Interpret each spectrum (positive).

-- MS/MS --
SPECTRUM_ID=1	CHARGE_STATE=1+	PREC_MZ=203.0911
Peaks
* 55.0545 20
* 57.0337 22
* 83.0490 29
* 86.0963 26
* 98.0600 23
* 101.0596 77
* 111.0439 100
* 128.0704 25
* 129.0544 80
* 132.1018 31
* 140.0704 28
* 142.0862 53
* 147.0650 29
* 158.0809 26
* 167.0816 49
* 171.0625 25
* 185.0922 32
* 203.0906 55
Mass differences fit C6H10O4 to 57.0337. Small ions: 158.0809 C7H12NO3+, 147.0650 C6H11O4+, 142.0862 C7H12NO2+, 140.0704 C7H10NO2+, 129.0544 C6H9O3+, 128.0704 C6H10NO2+, 111.0439 C6H7O2+, 101.0596 C5H9O2+, 98.0600 C5H8NO+, 83.0490 C5H7O+, 57.0337 C3H5O+, 55.0545 C4H7+. RT = 0.5 min

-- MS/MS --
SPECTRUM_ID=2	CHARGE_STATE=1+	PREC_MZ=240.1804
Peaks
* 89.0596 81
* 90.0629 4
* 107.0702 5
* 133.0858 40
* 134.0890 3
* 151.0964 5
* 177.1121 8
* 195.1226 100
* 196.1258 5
Likely 3,6,9,12-Tetraoxatetradecan-1-ol, CCOCCOCCOCCOCCO (C10H22O5, [M+NH4]+). RT = 0.5 min.
Fragment ions: m/z 89.0596 C4H9O2+ (C6H17NO3 lost); m/z 107.0702 C4H11O3+ (C6H15NO2 lost); m/z 151.0964 C6H15O4+ (C4H11NO lost); m/z 177.1121 C8H17O4+ (C2H9NO lost); m/z 195.1226 C8H19O5+ (C2H7N lost)
Candidates for C10H22O5 [M+NH4]+, with the chance of each: 3,6,9,12-Tetraoxatetradecan-1-ol, CCOCCOCCOCCOCCO: 0.73; something else: 0.27

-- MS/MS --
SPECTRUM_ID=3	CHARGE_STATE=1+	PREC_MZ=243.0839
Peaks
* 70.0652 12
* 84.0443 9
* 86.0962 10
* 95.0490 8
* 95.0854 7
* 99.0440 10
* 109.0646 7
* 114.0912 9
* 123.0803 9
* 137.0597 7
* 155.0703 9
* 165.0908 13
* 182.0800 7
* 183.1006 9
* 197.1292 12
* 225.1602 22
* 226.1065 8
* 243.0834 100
Small ions: 99.0440 C5H7O2+, 84.0443 C4H6NO+, 70.0652 C4H8N+. Commonly read as 84.0443 (glutamate or glutamine fragment), 70.0652 (proline immonium), though other structures fit. RT = 0.5 min

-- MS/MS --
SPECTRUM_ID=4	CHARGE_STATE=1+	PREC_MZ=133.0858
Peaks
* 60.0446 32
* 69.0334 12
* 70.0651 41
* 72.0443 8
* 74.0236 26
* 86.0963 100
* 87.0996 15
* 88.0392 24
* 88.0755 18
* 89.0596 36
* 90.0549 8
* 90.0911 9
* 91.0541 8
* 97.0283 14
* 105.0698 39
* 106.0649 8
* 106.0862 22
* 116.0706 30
Small ions: 90.0549 C3H8NO2+, 89.0596 C4H9O2+, 88.0755 C4H10NO+, 88.0392 C3H6NO2+, 74.0236 C2H4NO2+, 72.0443 C3H6NO+, 70.0651 C4H8N+, 60.0446 C2H6NO+. Commonly read as 89.0596 (polyethylene glycol unit), 70.0651 (proline immonium), though other structures fit. RT = 0.6 min

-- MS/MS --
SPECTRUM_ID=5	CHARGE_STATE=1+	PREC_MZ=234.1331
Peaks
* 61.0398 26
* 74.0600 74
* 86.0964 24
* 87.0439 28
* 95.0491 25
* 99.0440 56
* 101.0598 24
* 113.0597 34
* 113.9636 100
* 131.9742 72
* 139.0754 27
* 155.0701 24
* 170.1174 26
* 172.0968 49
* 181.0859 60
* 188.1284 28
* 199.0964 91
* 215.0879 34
Ion formula probably C10H20NO5+. RT = 0.6 min.
Fragment ions: m/z 87.0439 C4H7O2+ (C6H13NO3 lost); m/z 95.0491 C6H7O+ (C4H13NO4 lost); m/z 99.0440 C5H7O2+ (C5H13NO3 lost); m/z 101.0598 C5H9O2+ (C5H11NO3 lost); m/z 113.0597 C6H9O2+ (C4H11NO3 lost); m/z 139.0754 C8H11O2+ (C2H9NO3 lost); m/z 155.0701 C8H11O3+ (C2H9NO2 lost); m/z 170.1174 C9H16NO2+ (CH2O2 + H2O lost); m/z 172.0968 C8H14NO3+ (C2H6O2 lost); m/z 181.0859 C10H13O3+ (2 H2O + NH3 lost); m/z 188.1284 C9H18NO3+ (CH2O2 lost); m/z 199.0964 C10H15O4+ (H2O + NH3 lost)

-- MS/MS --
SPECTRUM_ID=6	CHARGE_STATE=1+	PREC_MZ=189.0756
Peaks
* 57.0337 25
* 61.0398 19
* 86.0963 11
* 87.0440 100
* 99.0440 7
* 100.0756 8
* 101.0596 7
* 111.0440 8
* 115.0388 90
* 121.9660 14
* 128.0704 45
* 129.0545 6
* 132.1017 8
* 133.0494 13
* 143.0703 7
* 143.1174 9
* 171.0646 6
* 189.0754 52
Mass differences fit C5H8O4 to 57.0337. Small ions: 143.0703 C7H11O3+, 133.0494 C5H9O4+, 129.0545 C6H9O3+, 128.0704 C6H10NO2+, 115.0388 C5H7O3+, 111.0440 C6H7O2+, 101.0596 C5H9O2+, 99.0440 C5H7O2+, 87.0440 C4H7O2+, 57.0337 C3H5O+. RT = 0.6 min

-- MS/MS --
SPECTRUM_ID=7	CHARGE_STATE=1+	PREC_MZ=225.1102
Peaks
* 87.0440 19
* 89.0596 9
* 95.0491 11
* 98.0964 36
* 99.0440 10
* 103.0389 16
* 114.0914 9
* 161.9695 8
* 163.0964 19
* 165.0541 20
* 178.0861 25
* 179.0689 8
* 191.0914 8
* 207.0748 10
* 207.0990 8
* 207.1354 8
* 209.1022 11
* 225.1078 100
Mass differences fit H2O to 207.0990, C2H6O to 179.0689. Small ions: 163.0964 C7H15O4+, 114.0914 C6H12NO+, 103.0389 C4H7O3+, 99.0440 C5H7O2+, 95.0491 C6H7O+, 89.0596 C4H9O2+, 87.0440 C4H7O2+. Commonly read as 89.0596 (polyethylene glycol unit), though other structures fit. RT = 0.6 min

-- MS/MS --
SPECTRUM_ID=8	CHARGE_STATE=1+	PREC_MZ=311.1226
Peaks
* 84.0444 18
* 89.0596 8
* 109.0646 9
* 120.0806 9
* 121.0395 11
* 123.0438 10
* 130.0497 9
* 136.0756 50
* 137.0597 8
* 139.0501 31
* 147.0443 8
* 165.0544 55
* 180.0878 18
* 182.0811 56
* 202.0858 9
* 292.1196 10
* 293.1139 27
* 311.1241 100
Likely Glutamyltyrosine, NC(CCC(=O)NC(Cc1ccc(O)cc1)C(=O)O)C(=O)O (C14H18N2O6, [M+H]+). Class: Carboxylic acids and derivatives. RT = 0.6 min.
Fragment ions: m/z 84.0444 C4H6NO+; m/z 89.0596 C4H9O2+; m/z 109.0646 C7H9O+; m/z 120.0806 C8H10N+ phenylalanine immonium; m/z 121.0395 C6H5N2O+ (C8H14O5 lost); m/z 123.0438 C7H7O2+ (C7H12N2O4 lost); m/z 130.0497 C5H8NO3+ (C9H11NO3 lost); m/z 136.0756 C8H10NO+ tyrosine immonium; m/z 137.0597 C8H9O2+ (C6H10N2O4 lost); m/z 139.0501 C6H7N2O2+ (C8H12O4 lost); m/z 147.0443 C9H7O2+ (C5H12N2O4 lost); m/z 165.0544 C9H9O3+ (C5H10N2O3 lost); m/z 182.0811 C9H12NO3+ (C5H7NO3 lost); m/z 202.0858 C12H12NO2+ (C2H7NO4 lost); m/z 293.1139 C14H17N2O5+ (H2O lost); m/z 311.1241 C14H19N2O6+ precursor
Candidates for C14H18N2O6 [M+H]+, with the chance of each: Glutamyltyrosine, NC(CCC(=O)NC(Cc1ccc(O)cc1)C(=O)O)C(=O)O: 0.83; something else: 0.17

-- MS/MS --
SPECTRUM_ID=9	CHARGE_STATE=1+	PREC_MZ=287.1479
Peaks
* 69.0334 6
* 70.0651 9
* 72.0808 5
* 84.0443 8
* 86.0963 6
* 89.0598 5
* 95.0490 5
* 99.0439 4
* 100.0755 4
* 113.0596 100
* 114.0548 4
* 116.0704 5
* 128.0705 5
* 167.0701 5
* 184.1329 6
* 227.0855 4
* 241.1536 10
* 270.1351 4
Ion C14H23O6+, likely [M+H]+ of C14H22O6; structure open. This scan alone may not settle the call. RT = 0.6 min.
Fragment ions: m/z 69.0334 C4H5O+; m/z 89.0598 C4H9O2+ (C10H14O4 lost); m/z 95.0490 C6H7O+ (C8H16O5 lost); m/z 99.0439 C5H7O2+ (C9H16O4 lost); m/z 113.0596 C6H9O2+ (C8H14O4 lost); m/z 167.0701 C9H11O3+ (C5H12O3 lost)
Candidates for C14H22O6 [M+H]+, with the chance of each: C=C(C)C(=O)OCCOCCOCCOC(=O)C(=C)C: 0.32; something else: 0.68

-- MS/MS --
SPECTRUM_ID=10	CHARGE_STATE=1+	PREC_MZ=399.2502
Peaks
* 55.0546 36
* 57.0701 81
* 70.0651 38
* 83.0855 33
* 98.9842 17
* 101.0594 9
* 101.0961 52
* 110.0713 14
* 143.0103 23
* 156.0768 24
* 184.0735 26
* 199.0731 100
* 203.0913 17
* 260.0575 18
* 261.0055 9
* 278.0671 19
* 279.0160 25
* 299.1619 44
Small ions: 156.0768 C6H10N3O2+, 110.0713 C5H8N3+, 101.0961 C6H13O+, 101.0594 C5H9O2+, 83.0855 C6H11+, 70.0651 C4H8N+, 57.0701 C4H9+, 55.0546 C4H7+. Commonly read as 70.0651 (proline immonium), though other structures fit. RT = 0.6 min

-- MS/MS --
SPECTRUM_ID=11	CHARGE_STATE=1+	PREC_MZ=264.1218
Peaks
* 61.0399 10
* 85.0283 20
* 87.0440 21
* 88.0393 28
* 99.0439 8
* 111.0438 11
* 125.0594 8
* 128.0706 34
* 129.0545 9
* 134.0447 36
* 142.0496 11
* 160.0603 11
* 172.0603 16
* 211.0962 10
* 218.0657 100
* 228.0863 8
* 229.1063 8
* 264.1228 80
Small ions: 172.0603 C7H10NO4+, 160.0603 C6H10NO4+, 142.0496 C6H8NO3+, 129.0545 C6H9O3+, 128.0706 C6H10NO2+, 125.0594 C7H9O2+, 111.0438 C6H7O2+, 99.0439 C5H7O2+, 88.0393 C3H6NO2+, 87.0440 C4H7O2+, 85.0283 C4H5O2+. RT = 0.6 min

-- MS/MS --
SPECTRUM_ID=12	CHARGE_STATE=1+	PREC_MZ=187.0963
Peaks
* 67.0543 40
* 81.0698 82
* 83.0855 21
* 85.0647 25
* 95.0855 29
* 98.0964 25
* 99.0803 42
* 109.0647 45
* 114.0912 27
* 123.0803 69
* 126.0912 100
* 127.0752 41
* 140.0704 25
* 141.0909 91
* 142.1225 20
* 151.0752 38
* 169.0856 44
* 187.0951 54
Ion C9H15O4+, likely [M+H]+ of C9H14O4; structure open. RT = 0.6 min.
Fragment ions: m/z 67.0543 C5H7+ (C4H8O4 lost); m/z 81.0698 C6H9+ (C3H6O4 lost); m/z 83.0855 C6H11+ (C3H4O4 lost); m/z 85.0647 C5H9O+ (C4H6O3 lost); m/z 95.0855 C7H11+ (C2H4O4 lost); m/z 99.0803 C6H11O+ (C3H4O3 lost); m/z 109.0647 C7H9O+ (C2H6O3 lost); m/z 123.0803 C8H11O+ (CH2O2 + H2O lost); m/z 127.0752 C7H11O2+ (C2H4O2 lost); m/z 141.0909 C8H13O2+ (CH2O2 lost); m/z 151.0752 C9H11O2+ (2 H2O lost); m/z 169.0856 C9H13O3+ (H2O lost); m/z 187.0951 C9H15O4+ precursor

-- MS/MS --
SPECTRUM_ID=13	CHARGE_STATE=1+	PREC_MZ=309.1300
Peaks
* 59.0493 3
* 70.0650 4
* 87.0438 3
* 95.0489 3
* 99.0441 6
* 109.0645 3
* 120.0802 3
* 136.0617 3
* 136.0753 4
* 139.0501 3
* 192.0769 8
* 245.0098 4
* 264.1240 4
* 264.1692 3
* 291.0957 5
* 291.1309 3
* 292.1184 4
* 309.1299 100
Small ions: 136.0753 C8H10NO+, 136.0617 C5H6N5+, 120.0802 C8H10N+, 109.0645 C7H9O+, 99.0441 C5H7O2+, 95.0489 C6H7O+, 87.0438 C4H7O2+, 70.0650 C4H8N+, 59.0493 C3H7O+. Commonly read as 136.0753 (tyrosine immonium), 136.0617 (protonated adenine), 120.0802 (phenylalanine immonium), though other structures fit. Tentative formulas, best first: C12H17N6O4+ (score 0.20, explains 75%). RT = 0.6 min

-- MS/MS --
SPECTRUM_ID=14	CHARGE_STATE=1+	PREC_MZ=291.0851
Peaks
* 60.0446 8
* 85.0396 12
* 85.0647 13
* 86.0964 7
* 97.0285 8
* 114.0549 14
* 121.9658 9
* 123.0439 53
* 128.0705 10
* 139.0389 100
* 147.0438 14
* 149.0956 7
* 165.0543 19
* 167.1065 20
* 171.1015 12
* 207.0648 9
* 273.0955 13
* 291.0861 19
Likely epicatechin, Oc1cc(O)c2c(c1)OC(c1ccc(O)c(O)c1)C(O)C2 or a close isomer (C15H14O6, [M+H]+). RT = 0.6 min.
Fragment ions: m/z 85.0647 C5H9O+; m/z 97.0285 C5H5O2+ (C10H10O4 lost); m/z 123.0439 C7H7O2+ (C8H8O4 lost); m/z 139.0389 C7H7O3+ (C8H8O3 lost); m/z 147.0438 C9H7O2+ (C6H8O4 lost); m/z 165.0543 C9H9O3+ (C6H6O3 lost); m/z 207.0648 C11H11O4+ (C4H4O2 lost); m/z 291.0861 C15H15O6+ precursor
Candidates for C15H14O6 [M+H]+, with the chance of each: epicatechin, Oc1cc(O)c2c(c1)OC(c1ccc(O)c(O)c1)C(O)C2: 0.46; Oc1cc(O)c(CC2OC2c2ccc(O)c(O)c2)c(O)c1: 0.07; something else: 0.47

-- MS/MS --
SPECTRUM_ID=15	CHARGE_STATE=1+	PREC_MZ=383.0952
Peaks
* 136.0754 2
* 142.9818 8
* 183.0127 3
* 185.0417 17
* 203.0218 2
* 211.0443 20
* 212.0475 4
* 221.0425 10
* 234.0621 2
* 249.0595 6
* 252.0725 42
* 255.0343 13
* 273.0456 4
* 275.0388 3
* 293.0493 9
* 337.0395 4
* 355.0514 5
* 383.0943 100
Ion formula probably C15H20NaO10+. This scan alone may not settle the call. RT = 0.6 min.
Fragment ions: m/z 142.9818 CH3O8+; m/z 183.0127 C4H7O8+; m/z 185.0417 C6H10NaO5+ (C9H10O5 lost); m/z 211.0443 C6H11O8+ (C9H9NaO2 lost); m/z 221.0425 C9H10NaO5+ (C6H10O5 lost); m/z 249.0595 C9H13O8+ (C6H7NaO2 lost); m/z 255.0343 C7H11O10+ (C8H9Na lost); m/z 275.0388 C10H11O9+ (C5H9NaO lost); m/z 293.0493 C10H13O10+ (C5H7Na lost); m/z 383.0943 C15H20NaO10+ precursor

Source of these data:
Mass spectrometer: Q Exactive
Sample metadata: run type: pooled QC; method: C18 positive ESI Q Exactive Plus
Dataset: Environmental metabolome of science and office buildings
